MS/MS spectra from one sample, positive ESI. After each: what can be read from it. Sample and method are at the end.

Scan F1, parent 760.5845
strong (>30%): 184.0735
medium (5-30%): 185.0731 299.2587 [C18H35O3+] 364.3221 [C23H42NO2+] 365.3265 440.2687
weak (<5%): 121.0981 165.0886 237.1098 464.2670 482.2833 [C22H45NO8P+] 758.4247 758.5616
-> C42H83NO8P+; most likely C42H82NO8P as [M+H]+. No structure assigned. Confidence 0.79. RT 12.0 min.

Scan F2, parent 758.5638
strong (>30%): 184.0740 362.3054 [C23H40NO2+] 363.3082
medium (5-30%): 142.0835 165.0958 299.2612 300.2613 320.3014 335.2198 [C20H31O4+] 363.2657 364.3111 393.2178 756.5216
weak (<5%): 123.1142 128.0724 133.0984 299.2053 755.5135
-> Ion formula probably C42H81NO8P+. Confidence 0.67. RT 11.3 min.

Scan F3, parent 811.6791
strong (>30%): 184.0742 365.3193
medium (5-30%): 357.2795 [C24H37O2+] 366.3242
weak (<5%): 185.0812 313.2799 314.2778 358.2916 383.3295
-> Ion formula probably C47H92N2O6P+. Confidence 0.64. RT 11.7 min.

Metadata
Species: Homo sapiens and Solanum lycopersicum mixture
Acquired on: maXis
Material: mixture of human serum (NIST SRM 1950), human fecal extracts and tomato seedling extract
Extract: 70/30 methanol/water, SPE Oasis HLB
Serum percent: 0
Dataset: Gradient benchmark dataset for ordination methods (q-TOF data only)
